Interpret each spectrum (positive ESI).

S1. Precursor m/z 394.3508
# top [50-100%]
89.0604,133.0854
# high [15-50%]
45.0341 [C2H5O+],45.0445,97.1011 [C7H13+],195.1207
# mid [4-15%]
78.9853,87.0429 [C4H7O2+],100.1116,109.0970,137.0936,177.1109,216.1334,367.3444
Result: Tentatively 2-[2-[2-(2-tridecoxyethoxy)ethoxy]ethoxy]ethanol, CCCCCCCCCCCCCOCCOCCOCCOCCO or a related isomer (C21H44O5, [M+NH4]+). A better scan would help confirm this. Retention 115.7 min.
Chance of each structure for C21H44O5 [M+NH4]+: 2-[2-[2-(2-tridecoxyethoxy)ethoxy]ethoxy]ethanol, CCCCCCCCCCCCCOCCOCCOCCOCCO: 0.50; not listed: 0.50

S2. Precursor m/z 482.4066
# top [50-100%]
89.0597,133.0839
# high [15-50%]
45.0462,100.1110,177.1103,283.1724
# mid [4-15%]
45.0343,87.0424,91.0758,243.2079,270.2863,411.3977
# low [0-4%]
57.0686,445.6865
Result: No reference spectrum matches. No confident formula. By mass alone: 100.1110 C6H14N+, 91.0758 C4H11O2+, 89.0597 C4H9O2+, 45.0343 C2H5O+. Possible markers: 89.0597 (polyethylene glycol unit). Retention 115.8 min.

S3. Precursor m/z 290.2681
# top [50-100%]
242.2477 [C15H32NO+ (loss of CH4O2)],290.2684 [C16H36NO3+ (precursor)]
# high [15-50%]
43.0551 [C3H7+],74.0599 [C3H8NO+],88.0757 [C4H10NO+],100.1083,122.0841
# mid [4-15%]
43.0182 [C2H3O+],45.0335 [C2H5O+],57.0702 [C4H9+],71.0850 [C5H11+],118.0844,174.0258,243.2488
Result: Tentatively N,N-bis(2-hydroxyethyl)dodecan-1-amine oxide, CCCCCCCCCCCC[N+]([O-])(CCO)CCO or a related isomer (C16H35NO3, [M+H]+). Likely class: Organonitrogen compounds. Retention 115.9 min.
Chance of each structure for C16H35NO3 [M+H]+: N,N-bis(2-hydroxyethyl)dodecan-1-amine oxide, CCCCCCCCCCCC[N+]([O-])(CCO)CCO: 0.53; not listed: 0.47

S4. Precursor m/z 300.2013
# top [50-100%]
45.0342 [C2H5O+],89.0598 [C4H9O2+]
# high [15-50%]
133.0862 [C6H13O3+ (loss of C6H17NO4)]
# mid [4-15%]
95.0857 [C7H11+],98.0967,108.0454,123.1129,139.1125 [C9H15O+ (loss of C3H15NO6)],210.1855,211.1884,216.0576,225.1101,227.1982,283.1734 [C12H27O7+ (loss of NH3)]
Result: Likely Hexaethylene glycol, OCCOCCOCCOCCOCCOCCO (C12H26O7, [M+NH4]+). Retention 116.0 min.
Chance of each structure for C12H26O7 [M+NH4]+: Hexaethylene glycol, OCCOCCOCCOCCOCCOCCO: 0.88; not listed: 0.12

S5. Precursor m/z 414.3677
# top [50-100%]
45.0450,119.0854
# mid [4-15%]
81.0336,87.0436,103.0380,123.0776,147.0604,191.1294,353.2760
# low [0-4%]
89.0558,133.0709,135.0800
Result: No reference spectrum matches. Formula candidates: C23H48N3O3+ 0.68. If right, neutral C23H47N3O3, [M+H]+. Assuming C23H48N3O3+: fragment formulas: 119.0854 C9H11+, 103.0380 C4H7O3+, 87.0436 C4H7O2+, 81.0336 C5H5O+. Retention 116.1 min.

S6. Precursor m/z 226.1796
# top [50-100%]
43.0545 [C3H7+ (loss of C10H17NO2)],57.0712,67.0547 [C5H7+ (loss of C8H17NO2)],131.0859 [C10H11+ (loss of C3H13NO2)],137.1323 [C10H17+ (loss of C3H7NO2)],163.1478 [C12H19+ (loss of CH5NO2)]
# high [15-50%]
55.0544 [C4H7+ (loss of C9H17NO2)],58.0661,83.0864 [C6H11+ (loss of C7H13NO2)],93.0689 [C7H9+ (loss of C6H15NO2)],97.0694,107.0844 [C8H11+ (loss of C5H13NO2)],110.0907,110.1020
Result: Best ion formula, uncertain: C13H24NO2+. Retention 116.1 min.

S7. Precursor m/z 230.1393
# top [50-100%]
230.1389 [C12H16N5+ (precursor)]
# high [15-50%]
82.0654 [C5H8N+ (loss of C7H8N4)],124.0872 [C6H10N3+ (loss of C6H6N2)]
# mid [4-15%]
42.0345 [C2H4N+ (loss of C10H12N4)],57.0693 [C4H9+ (loss of C8H7N5)],62.0619,85.0821,107.0589,148.0837,149.0827 [C7H9N4+ (loss of C5H7N)],189.1109
# low [0-4%]
58.0638,59.0602 [C2H7N2+ (loss of C10H9N3)],100.1108
Result: The ion is C12H16N5+. Likely class: Diazines. A better scan would help confirm this. Retention 116.2 min.

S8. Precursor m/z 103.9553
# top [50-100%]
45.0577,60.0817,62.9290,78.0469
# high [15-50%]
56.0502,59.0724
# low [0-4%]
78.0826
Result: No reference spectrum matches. No confident formula. Retention 116.4 min.

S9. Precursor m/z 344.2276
# top [50-100%]
45.0340 [C2H5O+],89.0590 [C4H9O2+]
# high [15-50%]
45.0440,133.0869,148.0798,177.1087,203.1086,210.1823,227.2076
# mid [4-15%]
88.0749,131.0675,221.1277,287.8913,326.2870
Result: Likely heptaethylene glycol, OCCOCCOCCOCCOCCOCCOCCO (C14H30O8, [M+NH4]+). Likely class: Organooxygen compounds. A better scan would help confirm this. Retention 116.4 min.
Chance of each structure for C14H30O8 [M+NH4]+: heptaethylene glycol, OCCOCCOCCOCCOCCOCCOCCO: 0.83; not listed: 0.17

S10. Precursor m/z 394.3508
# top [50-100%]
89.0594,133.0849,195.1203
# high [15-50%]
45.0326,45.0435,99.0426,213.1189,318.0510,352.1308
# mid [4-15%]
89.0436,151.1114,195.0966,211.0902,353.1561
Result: The ion is C21H48NO5+. A better scan would help confirm this. Retention 116.5 min.

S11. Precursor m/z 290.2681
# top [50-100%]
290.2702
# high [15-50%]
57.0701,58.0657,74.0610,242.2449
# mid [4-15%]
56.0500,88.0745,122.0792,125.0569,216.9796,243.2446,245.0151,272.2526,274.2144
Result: C16H36NO3+; most likely C16H35NO3 as [M+H]+. No structure assigned. Retention 116.5 min.

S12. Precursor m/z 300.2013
# top [50-100%]
45.0346,89.0604 [C4H9O2+]
# high [15-50%]
133.0874
# mid [4-15%]
71.0847 [C5H11+],81.0700 [C6H9+],91.0735,115.0557,177.1119,198.0076,238.1783,239.1472 [C10H23O6+ (loss of C2H7NO)],282.2775
# low [0-4%]
133.0554,255.2378
Result: Likely Hexaethylene glycol, OCCOCCOCCOCCOCCOCCO (C12H26O7, [M+NH4]+). Retention 116.5 min.
Chance of each structure for C12H26O7 [M+NH4]+: Hexaethylene glycol, OCCOCCOCCOCCOCCOCCO: 0.88; not listed: 0.12

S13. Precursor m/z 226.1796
# top [50-100%]
81.0698 [C6H9+ (loss of C7H15NO2)]
# high [15-50%]
43.0547 [C3H7+ (loss of C10H17NO2)],57.0686,58.0650 [C3H8N+ (loss of C10H16O2)],67.0534 [C5H7+ (loss of C8H17NO2)],71.0865,79.0559,83.0489 [C5H7O+ (loss of C8H17NO)],83.0860 [C6H11+ (loss of C7H13NO2)],86.0592 [C4H8NO+ (loss of C9H16O)],95.0844 [C7H11+ (loss of C6H13NO2)],100.0738,107.0841,146.0740
Result: C13H24NO2+; most likely C13H23NO2 as [M+H]+. No structure assigned. Retention 116.7 min.
Chance of each structure for C13H23NO2 [M+H]+: C=CC(=O)NC(=O)CCCCCCCCC (in silico): 0.07; N-(2-methylprop-2-enoyl)nonanamide, C=C(C)C(=O)NC(=O)CCCCCCCC: 0.03; not listed: 0.90

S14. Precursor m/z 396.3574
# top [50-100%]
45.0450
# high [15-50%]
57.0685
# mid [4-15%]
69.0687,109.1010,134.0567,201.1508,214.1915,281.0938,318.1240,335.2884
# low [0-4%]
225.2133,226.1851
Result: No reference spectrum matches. Formula candidates: C23H46N3O2+ 0.19. By mass alone: 109.1010 C8H13+, 69.0687 C5H9+. Retention 116.8 min.

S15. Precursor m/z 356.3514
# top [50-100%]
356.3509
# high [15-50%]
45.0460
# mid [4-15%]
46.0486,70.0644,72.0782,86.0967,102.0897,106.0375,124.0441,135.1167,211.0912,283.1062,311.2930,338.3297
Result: Best ion formula, uncertain: C22H46NO2+. Retention 116.8 min.

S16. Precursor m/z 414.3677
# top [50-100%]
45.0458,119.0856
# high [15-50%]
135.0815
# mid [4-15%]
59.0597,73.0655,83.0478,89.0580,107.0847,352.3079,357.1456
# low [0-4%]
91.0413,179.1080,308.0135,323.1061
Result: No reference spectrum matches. No confident formula. By mass alone: 119.0856 C9H11+, 73.0655 C4H9O+, 59.0597 C2H7N2+. Retention 116.9 min.

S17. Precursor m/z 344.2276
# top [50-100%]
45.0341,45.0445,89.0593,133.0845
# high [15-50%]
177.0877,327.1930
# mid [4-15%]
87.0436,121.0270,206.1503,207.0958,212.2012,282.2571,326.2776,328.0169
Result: The ion is C14H34NO8+. A better scan would help confirm this. Retention 117.0 min.

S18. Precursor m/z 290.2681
# top [50-100%]
242.2470 [C15H32NO+ (loss of CH4O2)],290.2688 [C16H36NO3+ (precursor)]
# high [15-50%]
56.0485 [C3H6N+],58.0647 [C3H8N+],88.0762 [C4H10NO+],118.0869 [C5H12NO2+ (loss of C11H24O)],122.0806 [C4H12NO3+ (loss of C12H24)],216.9829
# mid [4-15%]
45.0340 [C2H5O+],71.0867,107.0910,210.2238,219.1706,263.1831
Result: Best ion formula, uncertain: C16H36NO3+. Retention 117.1 min.
Chance of each structure: 16-hydroxypalmitic acid, O=C(O)CCCCCCCCCCCCCCCO as [M+NH4]+: 0.26; hydroxyhexadecanoate, CCCCCCCCCCCCCCC(O)C(=O)O as [M+NH4]+: 0.09; N,N-bis(2-hydroxyethyl)dodecan-1-amine oxide, CCCCCCCCCCCC[N+]([O-])(CCO)CCO as [M+H]+: 0.04; not listed: 0.61

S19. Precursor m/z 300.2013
# top [50-100%]
45.0334 [C2H5O+],89.0602 [C4H9O2+]
# high [15-50%]
133.0860 [C6H13O3+ (loss of C6H17NO4)]
# mid [4-15%]
74.0600,121.0994,147.1152,159.0805 [C11H11O+ (loss of CH19NO6)],271.1198,282.2583,283.2022
# low [0-4%]
89.0950,221.1728
Result: Likely Hexaethylene glycol, OCCOCCOCCOCCOCCOCCO (C12H26O7, [M+NH4]+). Retention 117.2 min.
Chance of each structure for C12H26O7 [M+NH4]+: Hexaethylene glycol, OCCOCCOCCOCCOCCOCCO: 0.89; not listed: 0.11

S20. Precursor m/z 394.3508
# top [50-100%]
89.0600,195.1227 [C8H19O5+ (loss of C13H29N)]
# high [15-50%]
133.0851,134.0878,177.1102,272.1450,327.1052
# mid [4-15%]
45.0336 [C2H5O+],85.1021 [C6H13+],109.0989,163.0971 [C7H15O4+],196.1268,293.1527,336.3258
Result: C21H48NO5+; most likely C21H44O5 as [M+NH4]+. No structure assigned. Likely class: Organooxygen compounds. A better scan would help confirm this. Retention 117.2 min.
Chance of each structure for C21H44O5 [M+NH4]+: 2-[2-[2-(2-tridecoxyethoxy)ethoxy]ethoxy]ethanol, CCCCCCCCCCCCCOCCOCCOCCOCCO: 0.14; CCCCCCCCCCCC(C)OCCOCCOCCOCCO (in silico): 0.03; not listed: 0.83

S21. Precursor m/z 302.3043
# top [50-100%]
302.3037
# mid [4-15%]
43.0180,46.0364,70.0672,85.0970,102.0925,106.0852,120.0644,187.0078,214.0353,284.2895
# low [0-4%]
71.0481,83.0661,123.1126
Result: C18H40NO2+; most likely C18H39NO2 as [M+H]+. No structure assigned. Retention 117.2 min.

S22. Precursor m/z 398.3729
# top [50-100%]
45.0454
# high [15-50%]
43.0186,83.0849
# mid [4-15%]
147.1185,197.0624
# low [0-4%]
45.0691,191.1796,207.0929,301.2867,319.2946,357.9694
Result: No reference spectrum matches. Formula candidates: C23H48N3O2+ 0.69. If right, neutral C23H47N3O2, [M+H]+. Assuming C23H48N3O2+: main product ions: 83.0849 C6H11+, 43.0186 C2H3O+. Retention 117.3 min.

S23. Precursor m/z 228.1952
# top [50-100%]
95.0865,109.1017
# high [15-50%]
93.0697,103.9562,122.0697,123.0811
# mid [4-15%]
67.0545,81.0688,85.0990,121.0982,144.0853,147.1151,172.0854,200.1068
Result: The ion is C13H26NO2+. Retention 117.3 min.

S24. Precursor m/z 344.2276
# top [50-100%]
45.0340 [C2H5O+],45.0440,89.0597 [C4H9O2+]
# high [15-50%]
64.9275,133.0841,177.1112 [C8H17O4+ (loss of C6H17NO4)],327.2039
# mid [4-15%]
73.0659,83.0834,238.1740,282.2559,283.1703,287.8931,288.8936
Result: Likely heptaethylene glycol, OCCOCCOCCOCCOCCOCCOCCO (C14H30O8, [M+NH4]+). Likely class: Organooxygen compounds. A better scan would help confirm this. Retention 117.5 min.
Chance of each structure for C14H30O8 [M+NH4]+: heptaethylene glycol, OCCOCCOCCOCCOCCOCCOCCO: 0.83; not listed: 0.17

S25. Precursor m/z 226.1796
# top [50-100%]
43.0553,55.0541 [C4H7+ (loss of C9H17NO2)],81.0702 [C6H9+ (loss of C7H15NO2)]
# high [15-50%]
57.0345,69.0695 [C5H9+ (loss of C8H15NO2)],77.0372,79.0523,83.0846 [C6H11+ (loss of C7H13NO2)],84.0805 [C5H10N+ (loss of C8H14O2)],95.0847 [C7H11+ (loss of C6H13NO2)],107.0833,121.1012 [C9H13+ (loss of C4H11NO2)],135.0809,180.0980
Result: C13H24NO2+; most likely C13H23NO2 as [M+H]+. No structure assigned. Retention 117.5 min.

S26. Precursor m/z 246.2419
# top [50-100%]
42.0346,106.0858,124.0857,246.2413 [C14H32NO2+ (precursor)]
# high [15-50%]
71.0835,73.0287 [C3H5O2+ (loss of C11H27N)],88.0751
# mid [4-15%]
70.0634,184.1645,228.2314 [C14H30NO+ (loss of H2O)],229.2408
# low [0-4%]
42.0589,73.0579,88.1087
Result: The ion is C14H32NO2+. Likely class: Fatty Acyls. Retention 117.6 min.

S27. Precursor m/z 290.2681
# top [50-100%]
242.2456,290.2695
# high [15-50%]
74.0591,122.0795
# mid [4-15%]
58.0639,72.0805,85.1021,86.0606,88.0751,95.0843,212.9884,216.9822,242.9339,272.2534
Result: The ion is C16H36NO3+. A better scan would help confirm this. Retention 117.6 min.

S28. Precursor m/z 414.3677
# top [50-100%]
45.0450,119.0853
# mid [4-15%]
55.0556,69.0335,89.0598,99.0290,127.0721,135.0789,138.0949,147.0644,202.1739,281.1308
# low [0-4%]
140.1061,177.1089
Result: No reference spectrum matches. Formula candidates: C23H48N3O3+ 0.43. By mass alone: 119.0853 C9H11+, 89.0598 C4H9O2+. Retention 117.6 min.

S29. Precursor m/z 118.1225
# top [50-100%]
44.0499 [C2H6N+ (loss of C4H10O)],58.0654 [C3H8N+ (loss of C3H8O)],59.0732,72.0809 [C4H10N+ (loss of C2H6O)]
# high [15-50%]
45.0341 [C2H5O+ (loss of C4H11N)],74.0962 [C4H12N+ (loss of C2H4O)],100.1119 [C6H14N+ (loss of H2O)],118.1218 [C6H16NO+ (precursor)]
# mid [4-15%]
46.0647 [C2H8N+ (loss of C4H8O)],62.9276,70.0645 [C4H8N+ (loss of C2H8O)],74.0601 [C3H8NO+ (loss of C3H8)]
# low [0-4%]
44.0149,91.0526
Result: Likely N,N-Diethylethanolamine, CCN(CC)CCO (C6H15NO, [M+H]+). Likely class: Organonitrogen compounds. Retention 117.7 min.
Chance of each structure for C6H15NO [M+H]+: N,N-Diethylethanolamine, CCN(CC)CCO: 0.80; not listed: 0.20

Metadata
Sample origin: Homo sapiens
MS platform: 6545 Q-TOF LC/MS
Study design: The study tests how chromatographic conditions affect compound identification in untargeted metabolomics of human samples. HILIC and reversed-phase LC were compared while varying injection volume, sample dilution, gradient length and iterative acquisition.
Dose: 2 uL injection
Data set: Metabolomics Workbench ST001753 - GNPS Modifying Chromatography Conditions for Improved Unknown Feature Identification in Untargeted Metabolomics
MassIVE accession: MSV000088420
